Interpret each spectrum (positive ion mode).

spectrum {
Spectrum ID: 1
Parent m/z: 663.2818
* (95.055 3.4)
* (251.187 3.2)
* (411.314 2.8)
* (557.217 3.7)
* (559.232 5.7)
* (565.244 3.2)
* (571.235 12.9) = C34H35O8+ loss of CH9NaO3
* (572.237 7.1)
* (573.246 6.9)
* (574.250 7.9)
* (575.259 2.9)
* (589.244 64.5)
* (590.247 21.2)
* (591.259 19.4)
* (592.248 5.2)
* (600.233 3.7)
* (622.030 9.9)
* (631.261 4.3)
* (632.261 6.3)
* (633.263 3.1)
* (661.169 3.3)
* (663.281 100.0) = C35H44NaO11+ precursor
}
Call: Tentative composition C35H44NaO11+. Elutes at 7.6 min.

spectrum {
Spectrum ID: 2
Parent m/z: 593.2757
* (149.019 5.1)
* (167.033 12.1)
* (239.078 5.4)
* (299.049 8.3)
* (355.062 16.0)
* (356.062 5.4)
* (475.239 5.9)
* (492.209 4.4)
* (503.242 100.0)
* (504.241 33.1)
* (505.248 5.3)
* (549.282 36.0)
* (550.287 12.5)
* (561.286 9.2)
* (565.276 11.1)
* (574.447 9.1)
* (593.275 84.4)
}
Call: Mass differences fit CO to 565.276, CO2 to 549.282. Elutes at 8.2 min.

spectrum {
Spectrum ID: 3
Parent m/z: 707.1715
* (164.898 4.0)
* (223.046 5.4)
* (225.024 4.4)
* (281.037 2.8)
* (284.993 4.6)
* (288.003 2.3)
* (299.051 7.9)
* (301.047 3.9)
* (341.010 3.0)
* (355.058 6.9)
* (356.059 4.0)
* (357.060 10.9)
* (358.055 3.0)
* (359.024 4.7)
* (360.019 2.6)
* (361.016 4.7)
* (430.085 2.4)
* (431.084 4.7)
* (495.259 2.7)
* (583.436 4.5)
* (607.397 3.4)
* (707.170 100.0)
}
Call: Candidate ion formulas, none certain: C28H35O21+ 0.44; C35H31O16+ 0.13. Elutes at 9.0 min.

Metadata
Organism: Rivulariaceae (cyanobacteria)
Acquired on: maXis
Sample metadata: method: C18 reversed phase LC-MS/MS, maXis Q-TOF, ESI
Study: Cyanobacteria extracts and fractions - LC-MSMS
Tags: Rivulariaceae, Cyanobacteria
